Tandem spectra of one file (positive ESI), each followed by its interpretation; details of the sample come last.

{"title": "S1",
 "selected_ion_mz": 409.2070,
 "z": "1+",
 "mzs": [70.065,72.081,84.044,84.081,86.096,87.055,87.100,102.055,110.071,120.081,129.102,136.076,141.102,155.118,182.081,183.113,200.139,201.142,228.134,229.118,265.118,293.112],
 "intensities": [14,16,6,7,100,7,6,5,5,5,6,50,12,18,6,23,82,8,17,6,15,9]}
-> Tentatively Asn-Ile-Tyr, CCC(C)C(NC(=O)C(N)CC(N)=O)C(=O)NC(Cc1ccc(O)cc1)C(=O)O or a related isomer (C19H28N4O6, [M+H]+). Likely class: Polypeptides. (p = 0.52). Elutes at 1.7 min.
Peaks: 70.065 C4H8N+; 72.081 C4H10N+; 84.044 C4H6NO+; 84.081 C5H10N+; 86.096 C5H12N+; 87.055 C3H7N2O+; 102.055 C4H8NO2+; 110.071 C5H8N3+; 141.102 C7H13N2O+; 155.118 C8H15N2O+; 182.081 C9H12NO3+; 183.113 C9H15N2O2+; 200.139 C9H18N3O2+; 228.134 C10H18N3O3+; 229.118 C10H17N2O4+; 265.118 C13H17N2O4+; 293.112 C14H17N2O5+
Structure candidates for C19H28N4O6 [M+H]+, most likely first: 0.18 Asn-Ile-Tyr, CCC(C)C(NC(=O)C(N)CC(N)=O)C(=O)NC(Cc1ccc(O)cc1)C(=O)O; 0.04 Asn-Leu-Tyr, CC(C)CC(NC(=O)C(N)CC(N)=O)C(=O)NC(Cc1ccc(O)cc1)C(=O)O; 0.04 Ile-Asn-Tyr, CCC(C)C(N)C(=O)NC(CC(N)=O)C(=O)NC(Cc1ccc(O)cc1)C(=O)O; 0.74 other

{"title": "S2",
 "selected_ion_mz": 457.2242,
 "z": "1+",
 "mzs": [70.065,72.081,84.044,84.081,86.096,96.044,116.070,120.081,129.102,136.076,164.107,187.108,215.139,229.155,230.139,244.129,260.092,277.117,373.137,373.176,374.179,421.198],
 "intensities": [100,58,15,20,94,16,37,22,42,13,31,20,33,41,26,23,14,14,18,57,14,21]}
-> Low-mass fragments fit 164.107 C10H14NO+, 116.070 C5H10NO2+, 86.096 C5H12N+, 84.081 C5H10N+, 84.044 C4H6NO+, 72.081 C4H10N+, 70.065 C4H8N+. Elutes at 1.1 min.

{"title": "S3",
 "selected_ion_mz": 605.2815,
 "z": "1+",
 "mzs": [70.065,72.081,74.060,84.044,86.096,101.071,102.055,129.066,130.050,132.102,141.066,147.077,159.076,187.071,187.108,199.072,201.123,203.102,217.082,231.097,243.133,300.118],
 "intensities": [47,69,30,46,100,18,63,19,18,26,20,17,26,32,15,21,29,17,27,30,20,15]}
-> Candidate ion formulas, none certain: C35H39F2N2O5+ 0.49. Low-mass fragments fit 159.076 C6H11N2O3+, 141.066 C6H9N2O2+, 130.050 C5H8NO3+, 129.066 C5H9N2O2+, 102.055 C4H8NO2+, 101.071 C4H9N2O+, 86.096 C5H12N+, 84.044 C4H6NO+, 74.060 C3H8NO+, 72.081 C4H10N+, 70.065 C4H8N+. Elutes at 1.5 min.

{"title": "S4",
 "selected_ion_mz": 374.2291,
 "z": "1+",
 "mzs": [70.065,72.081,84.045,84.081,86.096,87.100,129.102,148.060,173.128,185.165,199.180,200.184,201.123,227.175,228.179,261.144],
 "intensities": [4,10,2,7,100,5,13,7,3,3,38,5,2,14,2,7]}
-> Tentatively Ile-Ile-Glu, CCC(C)C(N)C(=O)NC(C(=O)NC(CCC(=O)O)C(=O)O)C(C)CC or a related isomer (C17H31N3O6, [M+H]+). (p = 0.51). Elutes at 1.5 min.
Peaks: 70.065 C4H8N+; 72.081 C4H10N+; 84.081 C5H10N+; 86.096 C5H12N+; 148.060 C5H10NO4+; 199.180 C11H23N2O+; 227.175 C12H23N2O2+; 261.144 C11H21N2O5+
Structure candidates for C17H31N3O6 [M+H]+, most likely first: 0.16 Ile-Ile-Glu, CCC(C)C(N)C(=O)NC(C(=O)NC(CCC(=O)O)C(=O)O)C(C)CC; 0.10 Leu-Leu-Glu, CC(C)CC(N)C(=O)NC(CC(C)C)C(=O)NC(CCC(=O)O)C(=O)O; 0.07 Ile-Leu-Glu, CCC(C)C(N)C(=O)NC(CC(C)C)C(=O)NC(CCC(=O)O)C(=O)O; 0.05 Leu-Ile-Glu, CCC(C)C(NC(=O)C(N)CC(C)C)C(=O)NC(CCC(=O)O)C(=O)O; 0.62 other

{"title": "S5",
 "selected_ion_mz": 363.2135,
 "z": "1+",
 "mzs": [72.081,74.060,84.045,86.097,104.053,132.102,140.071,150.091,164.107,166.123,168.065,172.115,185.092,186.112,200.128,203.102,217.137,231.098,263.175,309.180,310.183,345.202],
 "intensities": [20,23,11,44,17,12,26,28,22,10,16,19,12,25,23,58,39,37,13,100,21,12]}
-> C16H31N2O7+; most likely C16H30N2O7 as [M+H]+. No structure assigned. (p = 0.76). Elutes at 1.3 min.
Peaks: 72.081 C4H10N+; 74.060 C3H8NO+; 84.045 C4H6NO+; 86.097 C5H12N+; 132.102 C6H14NO2+; 140.071 C7H10NO2+; 150.091 C9H12NO+; 164.107 C10H14NO+; 166.123 C10H16NO+; 168.065 C8H10NO3+; 185.092 C8H13N2O3+; 186.112 C9H16NO3+; 200.128 C10H18NO3+; 203.102 C8H15N2O4+; 231.098 C9H15N2O5+; 263.175 C15H23N2O2+; 309.180 C16H25N2O4+; 345.202 C16H29N2O6+

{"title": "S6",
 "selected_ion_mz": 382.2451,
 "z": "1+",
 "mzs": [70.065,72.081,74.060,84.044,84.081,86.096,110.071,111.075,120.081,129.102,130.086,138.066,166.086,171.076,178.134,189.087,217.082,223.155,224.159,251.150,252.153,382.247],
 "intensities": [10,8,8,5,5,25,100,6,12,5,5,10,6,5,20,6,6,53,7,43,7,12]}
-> Tentatively CCC(C)C(NC(=O)C(Cc1cnc[nH]1)NC(=O)C(N)CC(C)C)C(=O)O or a related isomer (C18H31N5O4, [M+H]+). Likely class: Polypeptides. (p = 0.52). Elutes at 1.5 min.
Peaks: 70.065 C4H8N+; 72.081 C4H10N+; 74.060 C3H8NO+; 84.044 C4H6NO+; 84.081 C5H10N+; 86.096 C5H12N+; 110.071 C5H8N3+; 130.086 C6H12NO2+; 138.066 C6H8N3O+; 166.086 C9H12NO2+; 171.076 C7H11N2O3+; 178.134 C10H16N3+; 189.087 C7H13N2O4+; 223.155 C11H19N4O+; 251.150 C12H19N4O2+; 382.247 C18H32N5O4+ (precursor)

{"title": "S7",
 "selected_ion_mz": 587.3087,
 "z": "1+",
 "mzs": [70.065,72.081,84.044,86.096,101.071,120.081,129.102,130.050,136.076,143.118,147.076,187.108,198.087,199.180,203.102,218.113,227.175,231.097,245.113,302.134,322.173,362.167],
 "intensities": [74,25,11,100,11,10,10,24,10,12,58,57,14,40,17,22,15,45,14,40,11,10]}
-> Low-mass fragments fit 147.076 C5H11N2O3+, 130.050 C5H8NO3+, 101.071 C4H9N2O+, 86.096 C5H12N+, 84.044 C4H6NO+, 72.081 C4H10N+, 70.065 C4H8N+. Elutes at 1.5 min.

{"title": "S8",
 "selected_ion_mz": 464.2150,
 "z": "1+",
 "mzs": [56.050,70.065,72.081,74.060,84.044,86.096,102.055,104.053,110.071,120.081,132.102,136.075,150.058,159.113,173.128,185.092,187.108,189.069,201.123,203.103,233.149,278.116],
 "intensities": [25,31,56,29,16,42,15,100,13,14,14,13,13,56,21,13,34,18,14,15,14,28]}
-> Low-mass fragments fit 102.055 C4H8NO2+, 86.096 C5H12N+, 84.044 C4H6NO+, 74.060 C3H8NO+, 72.081 C4H10N+, 70.065 C4H8N+, 56.050 C3H6N+. Elutes at 1.5 min.

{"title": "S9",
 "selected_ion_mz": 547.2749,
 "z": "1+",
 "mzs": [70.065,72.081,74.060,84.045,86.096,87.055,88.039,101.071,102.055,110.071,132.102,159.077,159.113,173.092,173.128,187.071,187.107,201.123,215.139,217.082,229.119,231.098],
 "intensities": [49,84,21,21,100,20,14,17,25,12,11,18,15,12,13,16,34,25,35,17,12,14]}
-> Low-mass fragments fit 102.055 C4H8NO2+, 101.071 C4H9N2O+, 88.039 C3H6NO2+, 87.055 C3H7N2O+, 86.096 C5H12N+, 84.045 C4H6NO+, 74.060 C3H8NO+, 72.081 C4H10N+, 70.065 C4H8N+. Elutes at 1.4 min.

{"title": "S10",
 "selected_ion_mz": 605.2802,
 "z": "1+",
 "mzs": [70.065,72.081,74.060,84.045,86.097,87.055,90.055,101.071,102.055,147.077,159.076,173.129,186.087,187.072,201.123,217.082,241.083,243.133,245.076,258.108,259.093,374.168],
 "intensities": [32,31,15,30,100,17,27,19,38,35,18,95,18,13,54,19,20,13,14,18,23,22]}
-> C24H41N6O12+; most likely C24H40N6O12 as [M+H]+. No structure assigned. A better scan would help confirm this. (p = 0.80). Elutes at 1.2 min.
Peaks: 70.065 C4H8N+; 72.081 C4H10N+; 74.060 C3H8NO+; 84.045 C4H6NO+; 86.097 C5H12N+; 87.055 C3H7N2O+; 90.055 C3H8NO2+; 101.071 C4H9N2O+; 102.055 C4H8NO2+; 147.077 C5H11N2O3+; 159.076 C6H11N2O3+; 173.129 C8H17N2O2+; 186.087 C7H12N3O3+; 201.123 C9H17N2O3+; 243.133 C11H19N2O4+; 245.076 C9H13N2O6+; 258.108 C10H16N3O5+

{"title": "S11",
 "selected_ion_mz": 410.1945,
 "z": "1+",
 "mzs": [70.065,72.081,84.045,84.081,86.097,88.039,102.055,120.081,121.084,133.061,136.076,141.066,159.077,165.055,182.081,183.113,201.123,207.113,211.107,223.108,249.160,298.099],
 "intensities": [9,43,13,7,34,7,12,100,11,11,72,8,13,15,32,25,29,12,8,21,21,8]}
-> Low-mass fragments fit 141.066 C6H9N2O2+, 102.055 C4H8NO2+, 88.039 C3H6NO2+, 86.097 C5H12N+, 84.081 C5H10N+, 84.045 C4H6NO+, 72.081 C4H10N+, 70.065 C4H8N+. Elutes at 1.2 min.

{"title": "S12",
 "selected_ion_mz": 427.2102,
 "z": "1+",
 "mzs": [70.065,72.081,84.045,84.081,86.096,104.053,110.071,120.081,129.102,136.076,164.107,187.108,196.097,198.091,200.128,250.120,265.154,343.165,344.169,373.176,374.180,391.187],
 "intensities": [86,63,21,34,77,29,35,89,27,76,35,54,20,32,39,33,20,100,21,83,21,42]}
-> Low-mass fragments fit 164.107 C10H14NO+, 86.096 C5H12N+, 84.081 C5H10N+, 84.045 C4H6NO+, 72.081 C4H10N+, 70.065 C4H8N+. Elutes at 1.5 min.

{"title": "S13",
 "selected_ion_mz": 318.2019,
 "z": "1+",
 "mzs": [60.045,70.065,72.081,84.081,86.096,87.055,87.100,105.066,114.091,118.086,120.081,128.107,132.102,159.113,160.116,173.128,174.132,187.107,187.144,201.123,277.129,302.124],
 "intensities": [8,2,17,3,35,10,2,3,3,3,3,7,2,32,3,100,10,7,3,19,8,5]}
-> Tentatively Ser-Val-Leu, CC(C)CC(NC(=O)C(NC(=O)C(N)CO)C(C)C)C(=O)O or a related isomer (C14H27N3O5, [M+H]+). Likely class: Carboxylic acids and derivatives. (p = 0.51). Elutes at 1.7 min.
Peaks: 60.045 C2H6NO+; 72.081 C4H10N+; 86.096 C5H12N+; 87.055 C3H7N2O+; 128.107 C7H14NO+; 159.113 C7H15N2O2+; 173.128 C8H17N2O2+; 187.107 C8H15N2O3+; 201.123 C9H17N2O3+
Structure candidates for C14H27N3O5 [M+H]+, most likely first: 0.20 Ser-Val-Ile, CCC(C)C(NC(=O)C(NC(=O)C(N)CO)C(C)C)C(=O)O; 0.15 Ser-Val-Leu, CC(C)CC(NC(=O)C(NC(=O)C(N)CO)C(C)C)C(=O)O; 0.07 Ser-Leu-Val, CC(C)CC(NC(=O)C(N)CO)C(=O)NC(C(=O)O)C(C)C; 0.58 other

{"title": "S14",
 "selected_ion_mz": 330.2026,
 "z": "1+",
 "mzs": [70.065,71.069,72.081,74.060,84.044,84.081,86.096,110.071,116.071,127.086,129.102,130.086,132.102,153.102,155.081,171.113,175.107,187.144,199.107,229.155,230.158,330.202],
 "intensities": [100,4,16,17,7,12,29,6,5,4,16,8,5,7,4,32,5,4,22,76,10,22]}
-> C15H28N3O5+; most likely C15H27N3O5 as [M+H]+. No structure assigned. Likely class: Carboxylic acids and derivatives. (p = 0.97). Elutes at 1.5 min.
Peaks: 70.065 C4H8N+; 72.081 C4H10N+; 74.060 C3H8NO+; 84.044 C4H6NO+; 84.081 C5H10N+; 86.096 C5H12N+; 110.071 C5H8N3+; 116.071 C5H10NO2+; 130.086 C6H12NO2+; 132.102 C6H14NO2+; 153.102 C8H13N2O+; 155.081 C7H11N2O2+; 171.113 C8H15N2O2+; 175.107 C7H15N2O3+; 187.144 C9H19N2O2+; 199.107 C9H15N2O3+; 229.155 C11H21N2O3+; 330.202 C15H28N3O5+ (precursor)
Structure candidates for C15H27N3O5 [M+H]+, most likely first: 0.18 Thr-Ile-Pro, CCC(C)C(NC(=O)C(N)C(C)O)C(=O)N1CCCC1C(=O)O; 0.04 Thr-Pro-Ile, CCC(C)C(NC(=O)C1CCCN1C(=O)C(N)C(C)O)C(=O)O; 0.78 other

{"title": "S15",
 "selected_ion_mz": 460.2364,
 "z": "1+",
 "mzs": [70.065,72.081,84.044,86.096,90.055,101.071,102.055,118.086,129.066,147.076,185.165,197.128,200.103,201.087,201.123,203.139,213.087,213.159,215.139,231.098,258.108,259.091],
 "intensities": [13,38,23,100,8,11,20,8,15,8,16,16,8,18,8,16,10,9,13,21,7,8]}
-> C19H34N5O8+; most likely C19H33N5O8 as [M+H]+. No structure assigned. (p = 0.83). Elutes at 1.1 min.
Peaks: 70.065 C4H8N+; 72.081 C4H10N+; 84.044 C4H6NO+; 86.096 C5H12N+; 90.055 C3H8NO2+; 101.071 C4H9N2O+; 102.055 C4H8NO2+; 118.086 C5H12NO2+; 129.066 C5H9N2O2+; 147.076 C5H11N2O3+; 185.165 C10H21N2O+; 197.128 C10H17N2O2+; 200.103 C8H14N3O3+; 201.087 C8H13N2O4+; 201.123 C9H17N2O3+; 203.139 C9H19N2O3+; 213.087 C9H13N2O4+; 213.159 C11H21N2O2+; 215.139 C10H19N2O3+; 231.098 C9H15N2O5+; 258.108 C10H16N3O5+; 259.091 C10H15N2O6+

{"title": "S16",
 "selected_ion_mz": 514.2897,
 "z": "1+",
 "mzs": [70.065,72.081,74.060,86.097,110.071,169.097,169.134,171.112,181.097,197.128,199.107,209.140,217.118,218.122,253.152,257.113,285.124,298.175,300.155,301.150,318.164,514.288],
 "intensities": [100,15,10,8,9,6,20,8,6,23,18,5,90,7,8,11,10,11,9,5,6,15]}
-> Tentative composition C23H40N5O8+. A better scan would help confirm this. (p = 0.71). Elutes at 1.2 min.
Peaks: 70.065 C4H8N+; 72.081 C4H10N+; 74.060 C3H8NO+; 86.097 C5H12N+; 110.071 C5H8N3+; 169.097 C8H13N2O2+; 169.134 C9H17N2O+; 171.112 C8H15N2O2+; 181.097 C9H13N2O2+; 197.128 C10H17N2O2+; 199.107 C9H15N2O3+; 209.140 C10H17N4O+; 217.118 C9H17N2O4+; 257.113 C11H17N2O5+; 298.175 C14H24N3O4+; 300.155 C13H22N3O5+; 301.150 C12H21N4O5+; 318.164 C13H24N3O6+; 514.288 C23H40N5O8+ (precursor)
Structure candidates for C23H39N5O8 [M+H]+, most likely first: 0.12 CC(C)C(N)C(=O)N1CCCC1C(=O)NC(C(=O)N1CCCC1C(=O)NC(C(=O)O)C(C)O)C(C)O (in silico); 0.88 other

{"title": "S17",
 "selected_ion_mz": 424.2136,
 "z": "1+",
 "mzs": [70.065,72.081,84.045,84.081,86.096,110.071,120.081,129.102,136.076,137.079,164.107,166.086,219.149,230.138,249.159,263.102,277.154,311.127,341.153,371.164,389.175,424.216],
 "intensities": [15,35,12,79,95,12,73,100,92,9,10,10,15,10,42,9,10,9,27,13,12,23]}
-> Low-mass fragments fit 86.096 C5H12N+, 84.081 C5H10N+, 84.045 C4H6NO+, 72.081 C4H10N+, 70.065 C4H8N+. Elutes at 1.2 min.

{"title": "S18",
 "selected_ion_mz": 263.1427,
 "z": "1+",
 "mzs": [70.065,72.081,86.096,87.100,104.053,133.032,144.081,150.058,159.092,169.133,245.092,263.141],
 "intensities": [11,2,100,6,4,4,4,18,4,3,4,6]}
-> [M+H]+ of C11H22N2O3S; probably Leu-met, CSCCC(NC(=O)C(N)CC(C)C)C(=O)O or a near isomer. Likely class: Carboxylic acids and derivatives. (p = 0.74). Elutes at 1.2 min.
Peaks: 70.065 C4H8N+; 86.096 C5H12N+; 150.058 C5H12NO2S+; 263.141 C11H23N2O3S+ (precursor)
Structure candidates for C11H22N2O3S [M+H]+, most likely first: 0.39 Leu-met, CSCCC(NC(=O)C(N)CC(C)C)C(=O)O; 0.06 H-Ile-Met-OH, CCC(C)C(N)C(=O)NC(CCSC)C(=O)O; 0.55 other

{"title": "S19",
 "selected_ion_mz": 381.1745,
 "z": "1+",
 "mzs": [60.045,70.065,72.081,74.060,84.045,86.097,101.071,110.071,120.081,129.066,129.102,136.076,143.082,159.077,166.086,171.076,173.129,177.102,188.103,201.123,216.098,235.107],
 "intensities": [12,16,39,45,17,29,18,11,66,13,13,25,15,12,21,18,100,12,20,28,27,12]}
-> Tentatively Asn-Thr-Phe, CC(O)C(NC(=O)C(N)CC(N)=O)C(=O)NC(Cc1ccccc1)C(=O)O or a related isomer (C17H24N4O6, [M+H]+). A better scan would help confirm this. (p = 0.52). Elutes at 1.2 min.
Peaks: 60.045 C2H6NO+; 70.065 C4H8N+; 72.081 C4H10N+; 74.060 C3H8NO+; 84.045 C4H6NO+; 86.097 C5H12N+; 101.071 C4H9N2O+; 110.071 C5H8N3+; 129.066 C5H9N2O2+; 143.082 C6H11N2O2+; 159.077 C6H11N2O3+; 166.086 C9H12NO2+; 171.076 C7H11N2O3+; 173.129 C8H17N2O2+; 177.102 C10H13N2O+; 188.103 C7H14N3O3+; 201.123 C9H17N2O3+; 216.098 C8H14N3O4+; 235.107 C12H15N2O3+
Structure candidates for C17H24N4O6 [M+H]+, most likely first: 0.52 Asn-Thr-Phe, CC(O)C(NC(=O)C(N)CC(N)=O)C(=O)NC(Cc1ccccc1)C(=O)O; 0.48 other

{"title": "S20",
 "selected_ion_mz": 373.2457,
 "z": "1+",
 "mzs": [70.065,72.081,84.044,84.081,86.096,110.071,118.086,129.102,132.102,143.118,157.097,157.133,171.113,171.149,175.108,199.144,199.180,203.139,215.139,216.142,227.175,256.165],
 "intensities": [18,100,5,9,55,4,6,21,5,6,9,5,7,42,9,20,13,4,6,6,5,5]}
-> C17H33N4O5+; most likely C17H32N4O5 as [M+H]+. No structure assigned. (p = 0.87). Elutes at 1.8 min.
Peaks: 70.065 C4H8N+; 72.081 C4H10N+; 84.044 C4H6NO+; 84.081 C5H10N+; 86.096 C5H12N+; 110.071 C5H8N3+; 118.086 C5H12NO2+; 132.102 C6H14NO2+; 143.118 C7H15N2O+; 157.097 C7H13N2O2+; 157.133 C8H17N2O+; 171.113 C8H15N2O2+; 171.149 C9H19N2O+; 175.108 C7H15N2O3+; 199.144 C10H19N2O2+; 199.180 C11H23N2O+; 203.139 C9H19N2O3+; 215.139 C10H19N2O3+; 227.175 C12H23N2O2+; 256.165 C12H22N3O3+

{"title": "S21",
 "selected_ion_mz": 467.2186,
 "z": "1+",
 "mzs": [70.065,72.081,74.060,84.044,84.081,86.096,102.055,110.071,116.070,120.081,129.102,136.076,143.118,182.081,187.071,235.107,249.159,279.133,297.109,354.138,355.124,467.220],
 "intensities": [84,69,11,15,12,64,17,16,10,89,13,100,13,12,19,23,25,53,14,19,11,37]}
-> Low-mass fragments fit 116.070 C5H10NO2+, 110.071 C5H8N3+, 102.055 C4H8NO2+, 86.096 C5H12N+, 84.081 C5H10N+, 84.044 C4H6NO+, 74.060 C3H8NO+, 72.081 C4H10N+, 70.065 C4H8N+. Elutes at 1.1 min.

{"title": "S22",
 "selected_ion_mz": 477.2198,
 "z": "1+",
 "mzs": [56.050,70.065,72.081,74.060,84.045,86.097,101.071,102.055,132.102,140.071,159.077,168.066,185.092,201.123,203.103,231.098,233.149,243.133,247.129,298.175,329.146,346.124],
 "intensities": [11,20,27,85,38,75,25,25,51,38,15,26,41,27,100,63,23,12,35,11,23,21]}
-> C19H33N4O10+; most likely C19H32N4O10 as [M+H]+. No structure assigned. (p = 0.79). Elutes at 1.2 min.
Peaks: 56.050 C3H6N+; 70.065 C4H8N+; 72.081 C4H10N+; 74.060 C3H8NO+; 84.045 C4H6NO+; 86.097 C5H12N+; 101.071 C4H9N2O+; 102.055 C4H8NO2+; 132.102 C6H14NO2+; 140.071 C7H10NO2+; 159.077 C6H11N2O3+; 168.066 C8H10NO3+; 185.092 C8H13N2O3+; 201.123 C9H17N2O3+; 203.103 C8H15N2O4+; 231.098 C9H15N2O5+; 233.149 C10H21N2O4+; 243.133 C11H19N2O4+; 247.129 C10H19N2O5+; 298.175 C14H24N3O4+; 346.124 C13H20N3O8+

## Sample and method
Species: Mus musculus
MS platform: Q Exactive
Strain: C57BL/6N
Method: C18 UHPLC, Q Exactive, positive mode
Material: feces
Data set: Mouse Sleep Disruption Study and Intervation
Tags: Sleep Disruption
